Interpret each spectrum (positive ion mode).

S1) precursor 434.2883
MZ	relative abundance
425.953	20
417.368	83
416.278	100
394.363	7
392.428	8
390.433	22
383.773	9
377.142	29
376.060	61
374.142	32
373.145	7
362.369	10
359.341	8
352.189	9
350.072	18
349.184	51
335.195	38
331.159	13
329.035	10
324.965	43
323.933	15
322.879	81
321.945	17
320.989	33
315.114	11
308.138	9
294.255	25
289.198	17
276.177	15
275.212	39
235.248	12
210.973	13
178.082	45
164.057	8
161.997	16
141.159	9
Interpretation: Neutral losses: H2O to 416.278. Ion formula C25H40NO5+; adduct and structure open. Much of the strong signal is not assigned to this ion. RT 5129 s.

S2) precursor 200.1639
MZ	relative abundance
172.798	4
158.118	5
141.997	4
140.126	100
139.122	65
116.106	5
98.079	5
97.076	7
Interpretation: Tentative composition C11H22NO2+. A better scan would help confirm this. RT 5194 s.

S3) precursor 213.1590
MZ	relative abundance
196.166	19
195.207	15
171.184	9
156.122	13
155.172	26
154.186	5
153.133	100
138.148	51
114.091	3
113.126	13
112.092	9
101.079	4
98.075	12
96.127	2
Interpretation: Ion formula C11H21N2O2+; adduct and structure open. A better scan would help confirm this. Much of the strong signal is not assigned to this ion. RT 5144 s.

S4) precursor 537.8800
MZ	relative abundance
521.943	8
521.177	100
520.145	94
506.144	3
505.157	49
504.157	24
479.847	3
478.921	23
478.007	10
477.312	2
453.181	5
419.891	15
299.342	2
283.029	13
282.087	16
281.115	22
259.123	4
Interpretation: Reads as inorganic or metal-containing ion. A better scan would help confirm this. Confidence 0.78. RT 5200 s.

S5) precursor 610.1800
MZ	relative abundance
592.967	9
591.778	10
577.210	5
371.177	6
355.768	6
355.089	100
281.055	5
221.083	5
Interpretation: Reads as siloxane background ion. A better scan would help confirm this. Confidence 0.93. RT 5081 s.

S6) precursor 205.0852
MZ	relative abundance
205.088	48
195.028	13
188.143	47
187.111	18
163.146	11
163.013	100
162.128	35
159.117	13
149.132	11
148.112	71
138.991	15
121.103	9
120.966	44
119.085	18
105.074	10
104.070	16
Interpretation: Neutral losses: C3H2O3 to 119.085. By mass alone: 119.085 C9H11+. RT 5115 s.

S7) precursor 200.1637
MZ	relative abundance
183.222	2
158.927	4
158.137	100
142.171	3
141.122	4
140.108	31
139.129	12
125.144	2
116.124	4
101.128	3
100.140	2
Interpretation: Tentative composition C11H22NO2+. A better scan would help confirm this. Much of the strong signal is not assigned to this ion. RT 5259 s.

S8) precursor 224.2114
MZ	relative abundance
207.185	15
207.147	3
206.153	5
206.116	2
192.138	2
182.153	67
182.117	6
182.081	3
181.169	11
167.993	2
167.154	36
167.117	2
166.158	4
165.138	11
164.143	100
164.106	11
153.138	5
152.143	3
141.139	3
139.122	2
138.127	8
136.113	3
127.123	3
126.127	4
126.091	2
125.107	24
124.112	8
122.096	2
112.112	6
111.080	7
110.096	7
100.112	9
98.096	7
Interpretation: Neutral losses: NH3 to 207.185, C3H9N to 165.138. Ion C13H26N3+, likely [M+H]+ of C13H25N3; structure open. Confidence 0.87. RT 5161 s.
Candidates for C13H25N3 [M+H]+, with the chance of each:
CC(C)C1N2CC3(C)CN1CC(C)(C2)C3N 11%
none of these 89%

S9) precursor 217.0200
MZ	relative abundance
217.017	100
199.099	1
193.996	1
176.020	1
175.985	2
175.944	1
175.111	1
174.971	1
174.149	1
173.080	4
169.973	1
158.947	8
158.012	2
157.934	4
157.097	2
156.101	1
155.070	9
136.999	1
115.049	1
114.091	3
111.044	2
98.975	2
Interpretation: Unassigned. RT 5135 s.

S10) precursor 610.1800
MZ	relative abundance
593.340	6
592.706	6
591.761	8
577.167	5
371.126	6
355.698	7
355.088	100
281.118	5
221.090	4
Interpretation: Reads as siloxane background ion. A better scan would help confirm this. Confidence 0.93. RT 5211 s.

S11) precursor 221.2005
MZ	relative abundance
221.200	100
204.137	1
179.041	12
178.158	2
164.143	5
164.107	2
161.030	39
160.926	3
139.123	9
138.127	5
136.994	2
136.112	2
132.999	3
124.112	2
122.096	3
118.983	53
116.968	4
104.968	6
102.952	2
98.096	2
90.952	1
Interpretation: Ion formula C14H25N2+; adduct and structure open. This ion alone may not settle the call. RT 5171 s.

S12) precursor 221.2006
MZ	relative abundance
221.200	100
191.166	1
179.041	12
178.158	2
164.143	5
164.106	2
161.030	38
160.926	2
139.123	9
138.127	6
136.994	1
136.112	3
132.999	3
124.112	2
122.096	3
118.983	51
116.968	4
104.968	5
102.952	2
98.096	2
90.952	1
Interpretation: Tentative composition C14H25N2+. This ion alone may not settle the call. RT 5236 s.

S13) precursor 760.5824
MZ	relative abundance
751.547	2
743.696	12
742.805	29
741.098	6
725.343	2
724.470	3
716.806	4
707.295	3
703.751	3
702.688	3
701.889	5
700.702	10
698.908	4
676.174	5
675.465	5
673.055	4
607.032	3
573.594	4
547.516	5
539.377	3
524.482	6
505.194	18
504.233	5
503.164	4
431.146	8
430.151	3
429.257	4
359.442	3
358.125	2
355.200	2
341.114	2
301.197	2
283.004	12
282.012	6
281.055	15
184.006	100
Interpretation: Tentative composition C42H83NO8P+. A better scan would help confirm this. Confidence 0.83. RT 5205 s.

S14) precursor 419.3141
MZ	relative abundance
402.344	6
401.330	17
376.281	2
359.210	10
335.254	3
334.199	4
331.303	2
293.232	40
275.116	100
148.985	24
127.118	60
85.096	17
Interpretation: Tentative composition C26H43O4+. A better scan would help confirm this. Much of the strong signal is not assigned to this ion. RT 5110 s.

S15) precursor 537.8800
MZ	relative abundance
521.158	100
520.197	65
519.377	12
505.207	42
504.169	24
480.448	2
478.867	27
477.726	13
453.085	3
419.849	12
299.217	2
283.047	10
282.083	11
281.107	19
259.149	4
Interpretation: Reads as inorganic or metal-containing ion. A better scan would help confirm this. Confidence 0.78. RT 5135 s.

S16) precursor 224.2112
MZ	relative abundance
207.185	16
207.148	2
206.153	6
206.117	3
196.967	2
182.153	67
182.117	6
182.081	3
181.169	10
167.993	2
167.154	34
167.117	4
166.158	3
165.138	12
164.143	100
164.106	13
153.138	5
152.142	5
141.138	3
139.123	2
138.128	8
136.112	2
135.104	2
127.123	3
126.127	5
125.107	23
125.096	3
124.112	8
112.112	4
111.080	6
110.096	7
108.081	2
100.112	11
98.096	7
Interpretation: Neutral losses: NH3 to 207.185, C3H9N to 165.138. Ion C13H26N3+, likely [M+H]+ of C13H25N3; structure open. Confidence 0.87. RT 5226 s.
Candidates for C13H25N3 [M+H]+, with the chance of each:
CC(C)C1N2CC3(C)CN1CC(C)(C2)C3N 11%
none of these 89%

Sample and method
Source: Homo sapiens
Instrument: LTQ Orbitrap Velos
Preparation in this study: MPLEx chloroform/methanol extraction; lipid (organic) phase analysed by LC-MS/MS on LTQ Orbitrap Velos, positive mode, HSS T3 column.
This injection: time: 12 h; method: lipidomics, positive mode, LTQ Orbitrap Velos, HSS T3 column; extract: MPLEx chloroform/methanol, organic phase; treatment: mock infection; material: primary human airway epithelial cells
Study: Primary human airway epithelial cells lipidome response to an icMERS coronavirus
